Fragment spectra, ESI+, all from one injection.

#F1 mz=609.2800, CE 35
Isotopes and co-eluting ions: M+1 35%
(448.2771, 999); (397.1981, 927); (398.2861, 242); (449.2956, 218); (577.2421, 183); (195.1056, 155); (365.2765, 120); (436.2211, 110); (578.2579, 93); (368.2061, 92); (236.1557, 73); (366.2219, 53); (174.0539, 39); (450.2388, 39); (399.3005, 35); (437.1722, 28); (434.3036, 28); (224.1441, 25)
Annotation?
Ion formula C33H41N2O9+; adduct and structure open. This scan alone may not settle the call. Estimated probability 0.92. Observed at 44.7 min.
Annotated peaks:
  398.2861 C29H36N+
  368.2061 C19H30NO6+
  366.2219 C27H28N+

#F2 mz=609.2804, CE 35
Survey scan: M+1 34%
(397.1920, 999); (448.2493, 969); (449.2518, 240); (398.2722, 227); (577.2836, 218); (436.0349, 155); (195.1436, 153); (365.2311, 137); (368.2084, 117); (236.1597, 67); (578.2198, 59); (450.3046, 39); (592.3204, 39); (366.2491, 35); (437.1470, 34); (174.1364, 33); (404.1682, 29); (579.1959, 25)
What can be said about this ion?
Tentatively Reserpine, COC(=O)C1C2CC3c4[nH]c5cc(OC)ccc5c4CCN3CC2CC(OC(=O)c2cc(OC)c(OC)c(OC)c2)C1OC (C33H40N2O9, [M+H]+). This scan alone may not settle the call. Estimated probability 0.52. Observed at 44.6 min.
Annotated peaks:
  448.2493 C28H34NO4+
  368.2084 C19H30NO6+
Possible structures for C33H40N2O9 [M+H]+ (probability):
  52% Reserpine, COC(=O)C1C2CC3c4[nH]c5cc(OC)ccc5c4CCN3CC2CC(OC(=O)c2cc(OC)c(OC)c(OC)c2)C1OC
  12% Methoserpidine, COC(=O)C1C2CC3c4[nH]c5ccc(OC)cc5c4CCN3CC2CC(OC(=O)c2cc(OC)c(OC)c(OC)c2)C1OC
  36% something else

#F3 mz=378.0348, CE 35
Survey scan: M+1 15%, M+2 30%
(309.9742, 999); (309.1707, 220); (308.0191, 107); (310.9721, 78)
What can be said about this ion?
Likely inorganic or metal-containing ion. Estimated probability 0.80. Observed at 44.7 min.

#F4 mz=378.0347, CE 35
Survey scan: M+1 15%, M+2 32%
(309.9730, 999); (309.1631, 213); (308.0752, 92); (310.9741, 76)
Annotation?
Likely inorganic or metal-containing ion. Estimated probability 0.65. Observed at 44.8 min.

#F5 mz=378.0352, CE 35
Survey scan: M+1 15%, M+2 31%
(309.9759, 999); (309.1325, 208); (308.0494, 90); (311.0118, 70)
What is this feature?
Likely inorganic or metal-containing ion. This scan alone may not settle the call. Estimated probability 0.78. Observed at 44.7 min.

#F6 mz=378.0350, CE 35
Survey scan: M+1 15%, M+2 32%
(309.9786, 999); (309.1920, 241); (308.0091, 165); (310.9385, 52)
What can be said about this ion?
Likely inorganic or metal-containing ion. This scan alone may not settle the call. Estimated probability 0.78. Observed at 44.8 min.

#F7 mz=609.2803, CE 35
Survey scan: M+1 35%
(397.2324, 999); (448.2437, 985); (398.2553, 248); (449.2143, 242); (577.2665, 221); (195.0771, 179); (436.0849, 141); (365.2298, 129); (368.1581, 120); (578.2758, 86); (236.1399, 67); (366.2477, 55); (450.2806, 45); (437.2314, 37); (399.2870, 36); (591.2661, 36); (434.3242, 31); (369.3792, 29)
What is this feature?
Tentatively Reserpine, COC(=O)C1C2CC3c4[nH]c5cc(OC)ccc5c4CCN3CC2CC(OC(=O)c2cc(OC)c(OC)c(OC)c2)C1OC (C33H40N2O9, [M+H]+). This scan alone may not settle the call. Estimated probability 0.52. Observed at 44.7 min.
Annotated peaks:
  450.2806 C32H36NO+
  397.2324 C20H33N2O6+
  195.0771 C9H11N2O3+
Possible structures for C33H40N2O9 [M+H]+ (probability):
  52% Reserpine, COC(=O)C1C2CC3c4[nH]c5cc(OC)ccc5c4CCN3CC2CC(OC(=O)c2cc(OC)c(OC)c(OC)c2)C1OC
  12% Methoserpidine, COC(=O)C1C2CC3c4[nH]c5ccc(OC)cc5c4CCN3CC2CC(OC(=O)c2cc(OC)c(OC)c(OC)c2)C1OC
  36% something else

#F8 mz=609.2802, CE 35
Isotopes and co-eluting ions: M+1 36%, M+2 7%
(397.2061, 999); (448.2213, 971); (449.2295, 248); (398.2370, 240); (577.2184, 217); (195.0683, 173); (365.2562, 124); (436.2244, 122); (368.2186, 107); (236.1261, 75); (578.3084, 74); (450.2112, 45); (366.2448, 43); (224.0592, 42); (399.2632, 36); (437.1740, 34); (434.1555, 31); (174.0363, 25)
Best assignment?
Tentatively Reserpine, COC(=O)C1C2CC3c4[nH]c5cc(OC)ccc5c4CCN3CC2CC(OC(=O)c2cc(OC)c(OC)c(OC)c2)C1OC (C33H40N2O9, [M+H]+). Estimated probability 0.56. Observed at 44.9 min.
Annotated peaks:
  450.2112 C23H32NO8+
  366.2448 C24H32NO2+
Possible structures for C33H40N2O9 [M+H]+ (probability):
  56% Reserpine, COC(=O)C1C2CC3c4[nH]c5cc(OC)ccc5c4CCN3CC2CC(OC(=O)c2cc(OC)c(OC)c(OC)c2)C1OC
  20% Methoserpidine, COC(=O)C1C2CC3c4[nH]c5ccc(OC)cc5c4CCN3CC2CC(OC(=O)c2cc(OC)c(OC)c(OC)c2)C1OC
  24% something else

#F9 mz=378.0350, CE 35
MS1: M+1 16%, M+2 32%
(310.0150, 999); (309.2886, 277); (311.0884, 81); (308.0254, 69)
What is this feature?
Likely inorganic or metal-containing ion. This scan alone may not settle the call. Estimated probability 0.78. Observed at 44.6 min.

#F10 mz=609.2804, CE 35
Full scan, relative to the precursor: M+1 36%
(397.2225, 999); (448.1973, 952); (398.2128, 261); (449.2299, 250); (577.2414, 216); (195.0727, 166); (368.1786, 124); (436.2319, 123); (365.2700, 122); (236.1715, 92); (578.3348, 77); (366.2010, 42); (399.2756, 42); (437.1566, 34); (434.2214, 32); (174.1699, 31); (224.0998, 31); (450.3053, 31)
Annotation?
Tentatively Reserpine, COC(=O)C1C2CC3c4[nH]c5cc(OC)ccc5c4CCN3CC2CC(OC(=O)c2cc(OC)c(OC)c(OC)c2)C1OC (C33H40N2O9, [M+H]+). This scan alone may not settle the call. Estimated probability 0.52. Observed at 44.9 min.
Annotated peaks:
  448.1973 C23H30NO8+
  436.2319 C23H34NO7+
  398.2128 C27H28NO2+
  397.2225 C21H33O7+
Possible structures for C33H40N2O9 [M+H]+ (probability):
  52% Reserpine, COC(=O)C1C2CC3c4[nH]c5cc(OC)ccc5c4CCN3CC2CC(OC(=O)c2cc(OC)c(OC)c(OC)c2)C1OC
  16% Methoserpidine, COC(=O)C1C2CC3c4[nH]c5ccc(OC)cc5c4CCN3CC2CC(OC(=O)c2cc(OC)c(OC)c(OC)c2)C1OC
  32% something else

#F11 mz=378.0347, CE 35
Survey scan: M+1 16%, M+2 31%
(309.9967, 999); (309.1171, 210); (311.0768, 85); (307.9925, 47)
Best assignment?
Likely inorganic or metal-containing ion. This scan alone may not settle the call. Estimated probability 0.78. Observed at 44.6 min.

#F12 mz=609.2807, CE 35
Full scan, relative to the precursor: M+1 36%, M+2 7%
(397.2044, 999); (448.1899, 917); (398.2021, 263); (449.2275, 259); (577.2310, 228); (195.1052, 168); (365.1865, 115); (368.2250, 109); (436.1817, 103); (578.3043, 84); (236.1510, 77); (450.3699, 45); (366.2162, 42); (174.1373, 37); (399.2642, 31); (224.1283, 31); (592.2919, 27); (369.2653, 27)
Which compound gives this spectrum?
Likely Reserpine, COC(=O)C1C2CC3c4[nH]c5cc(OC)ccc5c4CCN3CC2CC(OC(=O)c2cc(OC)c(OC)c(OC)c2)C1OC (C33H40N2O9, [M+H]+). Estimated probability 0.73. Observed at 44.8 min.
Annotated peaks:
  449.2275 C23H33N2O7+
  448.1899 C30H26NO3+
  236.1510 C10H22NO5+
Possible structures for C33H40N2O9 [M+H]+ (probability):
  73% Reserpine, COC(=O)C1C2CC3c4[nH]c5cc(OC)ccc5c4CCN3CC2CC(OC(=O)c2cc(OC)c(OC)c(OC)c2)C1OC
  15% Methoserpidine, COC(=O)C1C2CC3c4[nH]c5ccc(OC)cc5c4CCN3CC2CC(OC(=O)c2cc(OC)c(OC)c(OC)c2)C1OC
  12% something else

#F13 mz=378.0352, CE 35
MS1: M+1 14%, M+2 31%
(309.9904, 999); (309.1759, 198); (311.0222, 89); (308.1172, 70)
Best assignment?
Likely inorganic or metal-containing ion. This scan alone may not settle the call. Estimated probability 0.78. Observed at 44.8 min.

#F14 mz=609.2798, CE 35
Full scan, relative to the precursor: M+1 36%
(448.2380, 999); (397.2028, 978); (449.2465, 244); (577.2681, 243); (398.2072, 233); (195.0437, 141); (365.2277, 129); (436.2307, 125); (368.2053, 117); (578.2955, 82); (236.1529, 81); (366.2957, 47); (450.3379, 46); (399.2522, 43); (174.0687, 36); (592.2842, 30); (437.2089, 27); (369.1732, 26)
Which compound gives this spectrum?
Tentatively Reserpine, COC(=O)C1C2CC3c4[nH]c5cc(OC)ccc5c4CCN3CC2CC(OC(=O)c2cc(OC)c(OC)c(OC)c2)C1OC (C33H40N2O9, [M+H]+). This scan alone may not settle the call. Estimated probability 0.68. Observed at 44.8 min.
Annotated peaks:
  397.2028 C24H29O5+
  368.2053 C19H30NO6+
  195.0437 C13H7O2+
Possible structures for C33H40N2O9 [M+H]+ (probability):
  68% Reserpine, COC(=O)C1C2CC3c4[nH]c5cc(OC)ccc5c4CCN3CC2CC(OC(=O)c2cc(OC)c(OC)c(OC)c2)C1OC
  14% Methoserpidine, COC(=O)C1C2CC3c4[nH]c5ccc(OC)cc5c4CCN3CC2CC(OC(=O)c2cc(OC)c(OC)c(OC)c2)C1OC
  18% something else

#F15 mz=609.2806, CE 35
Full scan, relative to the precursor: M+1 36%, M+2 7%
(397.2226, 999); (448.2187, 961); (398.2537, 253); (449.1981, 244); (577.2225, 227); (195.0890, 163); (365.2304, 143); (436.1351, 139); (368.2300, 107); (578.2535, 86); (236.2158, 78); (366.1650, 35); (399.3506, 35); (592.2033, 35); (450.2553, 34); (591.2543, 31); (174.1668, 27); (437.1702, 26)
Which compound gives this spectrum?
Tentatively Reserpine, COC(=O)C1C2CC3c4[nH]c5cc(OC)ccc5c4CCN3CC2CC(OC(=O)c2cc(OC)c(OC)c(OC)c2)C1OC (C33H40N2O9, [M+H]+). This scan alone may not settle the call. Estimated probability 0.52. Observed at 44.7 min.
Annotated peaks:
  449.1981 C27H29O6+
  436.1351 C24H22NO7+
  397.2226 C21H33O7+
Possible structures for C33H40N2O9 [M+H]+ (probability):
  52% Reserpine, COC(=O)C1C2CC3c4[nH]c5cc(OC)ccc5c4CCN3CC2CC(OC(=O)c2cc(OC)c(OC)c(OC)c2)C1OC
  12% Methoserpidine, COC(=O)C1C2CC3c4[nH]c5ccc(OC)cc5c4CCN3CC2CC(OC(=O)c2cc(OC)c(OC)c(OC)c2)C1OC
  36% something else

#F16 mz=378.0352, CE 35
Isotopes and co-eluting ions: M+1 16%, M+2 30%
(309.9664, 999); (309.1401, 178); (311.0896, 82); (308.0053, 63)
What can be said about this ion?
Likely inorganic or metal-containing ion. This scan alone may not settle the call. Estimated probability 0.78. Observed at 44.8 min.

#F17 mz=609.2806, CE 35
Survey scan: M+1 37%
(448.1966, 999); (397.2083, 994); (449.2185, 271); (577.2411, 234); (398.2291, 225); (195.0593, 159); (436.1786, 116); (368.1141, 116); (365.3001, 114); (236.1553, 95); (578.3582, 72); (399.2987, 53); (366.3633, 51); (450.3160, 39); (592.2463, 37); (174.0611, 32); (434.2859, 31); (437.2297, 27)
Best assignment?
Tentatively Reserpine, COC(=O)C1C2CC3c4[nH]c5cc(OC)ccc5c4CCN3CC2CC(OC(=O)c2cc(OC)c(OC)c(OC)c2)C1OC (C33H40N2O9, [M+H]+). Estimated probability 0.56. Observed at 44.9 min.
Annotated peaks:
  448.1966 C23H30NO8+
  436.1786 C25H26NO6+
  368.1141 C20H18NO6+
  195.0593 C5H11N2O6+
Possible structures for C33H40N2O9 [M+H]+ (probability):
  56% Reserpine, COC(=O)C1C2CC3c4[nH]c5cc(OC)ccc5c4CCN3CC2CC(OC(=O)c2cc(OC)c(OC)c(OC)c2)C1OC
  20% Methoserpidine, COC(=O)C1C2CC3c4[nH]c5ccc(OC)cc5c4CCN3CC2CC(OC(=O)c2cc(OC)c(OC)c(OC)c2)C1OC
  24% something else

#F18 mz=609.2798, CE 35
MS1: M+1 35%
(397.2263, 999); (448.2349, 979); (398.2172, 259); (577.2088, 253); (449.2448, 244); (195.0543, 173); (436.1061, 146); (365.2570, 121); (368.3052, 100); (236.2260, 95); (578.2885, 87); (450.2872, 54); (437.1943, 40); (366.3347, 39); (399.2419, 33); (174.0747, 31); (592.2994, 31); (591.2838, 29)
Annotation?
Tentatively Reserpine, COC(=O)C1C2CC3c4[nH]c5cc(OC)ccc5c4CCN3CC2CC(OC(=O)c2cc(OC)c(OC)c(OC)c2)C1OC (C33H40N2O9, [M+H]+). This scan alone may not settle the call. Estimated probability 0.52. Observed at 44.6 min.
Annotated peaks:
  448.2349 C24H34NO7+
  436.1061 C23H18NO8+
  398.2172 C20H32NO7+
  397.2263 C27H29N2O+
  195.0543 C12H7N2O+
Possible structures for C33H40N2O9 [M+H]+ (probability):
  52% Reserpine, COC(=O)C1C2CC3c4[nH]c5cc(OC)ccc5c4CCN3CC2CC(OC(=O)c2cc(OC)c(OC)c(OC)c2)C1OC
  12% Methoserpidine, COC(=O)C1C2CC3c4[nH]c5ccc(OC)cc5c4CCN3CC2CC(OC(=O)c2cc(OC)c(OC)c(OC)c2)C1OC
  36% something else

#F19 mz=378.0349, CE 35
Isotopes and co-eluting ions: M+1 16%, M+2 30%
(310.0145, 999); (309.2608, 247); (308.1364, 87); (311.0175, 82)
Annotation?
Likely inorganic or metal-containing ion. This scan alone may not settle the call. Estimated probability 0.78. Observed at 44.9 min.

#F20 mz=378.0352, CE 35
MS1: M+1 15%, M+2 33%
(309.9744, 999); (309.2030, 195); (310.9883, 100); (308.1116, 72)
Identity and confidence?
Likely inorganic or metal-containing ion. This scan alone may not settle the call. Estimated probability 0.78. Observed at 44.9 min.

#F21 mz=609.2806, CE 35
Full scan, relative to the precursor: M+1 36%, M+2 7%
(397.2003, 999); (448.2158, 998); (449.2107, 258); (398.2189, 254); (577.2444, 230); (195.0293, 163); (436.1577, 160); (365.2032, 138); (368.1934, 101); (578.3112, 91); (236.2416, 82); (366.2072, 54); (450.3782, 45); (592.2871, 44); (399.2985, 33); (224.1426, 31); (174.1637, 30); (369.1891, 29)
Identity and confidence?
Tentatively Reserpine, COC(=O)C1C2CC3c4[nH]c5cc(OC)ccc5c4CCN3CC2CC(OC(=O)c2cc(OC)c(OC)c(OC)c2)C1OC (C33H40N2O9, [M+H]+). This scan alone may not settle the call. Estimated probability 0.68. Observed at 44.8 min.
Annotated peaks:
  436.1577 C21H26NO9+
  398.2189 C20H32NO7+
  368.1934 C15H30NO9+
  365.2032 C26H25N2+
  195.0293 C9H7O5+
Possible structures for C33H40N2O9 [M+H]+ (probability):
  68% Reserpine, COC(=O)C1C2CC3c4[nH]c5cc(OC)ccc5c4CCN3CC2CC(OC(=O)c2cc(OC)c(OC)c(OC)c2)C1OC
  14% Methoserpidine, COC(=O)C1C2CC3c4[nH]c5ccc(OC)cc5c4CCN3CC2CC(OC(=O)c2cc(OC)c(OC)c(OC)c2)C1OC
  18% something else

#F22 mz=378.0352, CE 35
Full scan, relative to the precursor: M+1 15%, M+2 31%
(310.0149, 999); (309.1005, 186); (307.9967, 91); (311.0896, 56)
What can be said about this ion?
Likely inorganic or metal-containing ion. This scan alone may not settle the call. Estimated probability 0.78. Observed at 45.0 min.

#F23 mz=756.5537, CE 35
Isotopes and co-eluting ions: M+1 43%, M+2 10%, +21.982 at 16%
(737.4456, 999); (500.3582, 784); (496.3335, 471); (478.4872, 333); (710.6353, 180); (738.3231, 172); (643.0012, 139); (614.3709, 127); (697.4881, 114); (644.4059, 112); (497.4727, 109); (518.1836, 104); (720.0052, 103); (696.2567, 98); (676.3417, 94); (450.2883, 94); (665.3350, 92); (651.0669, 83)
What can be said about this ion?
Best ion formula, uncertain: C42H79NO8P+. Some main peaks are unassigned, so the spectrum may be mixed. Observed at 44.6 min.

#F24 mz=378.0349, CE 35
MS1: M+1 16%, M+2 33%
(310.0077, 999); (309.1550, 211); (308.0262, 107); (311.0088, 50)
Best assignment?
Likely inorganic or metal-containing ion. This scan alone may not settle the call. Estimated probability 0.78. Observed at 44.7 min.

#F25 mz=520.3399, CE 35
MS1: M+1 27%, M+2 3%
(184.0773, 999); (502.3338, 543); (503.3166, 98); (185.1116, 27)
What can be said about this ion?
Probably LPC 18:2, C26H50NO7P, as [M+H]+. Estimated probability 0.72. Observed at 45.0 min.
Annotated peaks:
  503.3166 C26H48O7P+ (NH3 lost)
  502.3338 C26H49NO6P+ (H2O lost)
  184.0773 C12H10NO+

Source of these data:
Listed for the study as a whole: Jatropha curcas, blank sample
Acquired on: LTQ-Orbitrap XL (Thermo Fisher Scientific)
This injection: dev stage: stage 1 (female flower-buds); tissue: fruit; organism: Jatropha curcas; isolate: KDRI2022_SE15_JC0001
Title: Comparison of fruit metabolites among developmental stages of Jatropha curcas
